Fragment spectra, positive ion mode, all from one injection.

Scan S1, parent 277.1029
57.0708	43	C4H9+
84.0451	999	C4H6NO+
84.0814	44	C5H10N+
102.0555	249	C4H8NO2+ (piece *CCC(N)C(=O)O)
130.0502	377	C5H8NO3+ (piece *C(=O)CCC(N)C(=O)O)
148.0607	559	C5H10NO4+ (piece *NC(CCC(=O)O)C(=O)O)
168.0656	80	C8H10NO3+
201.0888	124	C8H13N2O4+
214.0710	54	C9H12NO5+
235.1698	102
260.0770	59	C10H14NO7+
277.1040	220	C10H17N2O7+ (precursor)
-> [M+H]+ of C10H16N2O7, probably .gamma.-Glutamyl-L-glutamic Acid, NC(CCC(=O)NC(CCC(=O)O)C(=O)O)C(=O)O. Confidence 0.81. tR 24 s.
Possible structures for C10H16N2O7 [M+H]+ (probability): .gamma.-Glutamyl-L-glutamic Acid, NC(CCC(=O)NC(CCC(=O)O)C(=O)O)C(=O)O (81%) | Glu-glu, NC(CCC(=O)O)C(=O)NC(CCC(=O)O)C(=O)O (5%) | none of these (14%)

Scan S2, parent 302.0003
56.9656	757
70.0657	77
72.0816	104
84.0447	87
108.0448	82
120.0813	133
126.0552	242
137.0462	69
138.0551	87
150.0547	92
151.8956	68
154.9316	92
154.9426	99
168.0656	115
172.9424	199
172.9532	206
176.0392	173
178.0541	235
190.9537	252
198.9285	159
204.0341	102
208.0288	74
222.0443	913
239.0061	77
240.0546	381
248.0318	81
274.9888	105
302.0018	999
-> Mass differences fit SO3 to 222.0443. Fragments with one fitting formula: 84.0447 C4H6NO+, 72.0816 C4H10N+, 70.0657 C4H8N+. tR 37 s.

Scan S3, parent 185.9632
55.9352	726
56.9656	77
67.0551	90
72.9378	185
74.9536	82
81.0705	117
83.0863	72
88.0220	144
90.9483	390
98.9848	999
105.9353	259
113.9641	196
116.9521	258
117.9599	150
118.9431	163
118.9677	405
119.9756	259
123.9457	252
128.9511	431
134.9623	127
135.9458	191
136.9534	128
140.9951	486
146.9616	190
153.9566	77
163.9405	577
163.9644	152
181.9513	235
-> Likely inorganic or metal-containing ion. Confidence 0.80. tR 41 s.

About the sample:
Organism: Mus musculus
MS platform: Q Exactive Plus
Extract: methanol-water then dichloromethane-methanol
Treatment: influenza A virus infection
Health: influenza
Latitude and longitude as deposited: 35.19 N, 97.44 W
Material: lung tissue
Method: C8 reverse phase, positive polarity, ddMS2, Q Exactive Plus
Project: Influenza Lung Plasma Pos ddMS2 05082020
